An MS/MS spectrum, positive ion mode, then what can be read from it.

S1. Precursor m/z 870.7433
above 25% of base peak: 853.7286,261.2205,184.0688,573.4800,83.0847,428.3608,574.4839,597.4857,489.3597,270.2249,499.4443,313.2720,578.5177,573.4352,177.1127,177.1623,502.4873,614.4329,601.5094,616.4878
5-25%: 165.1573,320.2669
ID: Small ions: 83.0847 C6H11+.

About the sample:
Organism: Homo sapiens
Acquired on: 6545 Q-TOF LC/MS
Study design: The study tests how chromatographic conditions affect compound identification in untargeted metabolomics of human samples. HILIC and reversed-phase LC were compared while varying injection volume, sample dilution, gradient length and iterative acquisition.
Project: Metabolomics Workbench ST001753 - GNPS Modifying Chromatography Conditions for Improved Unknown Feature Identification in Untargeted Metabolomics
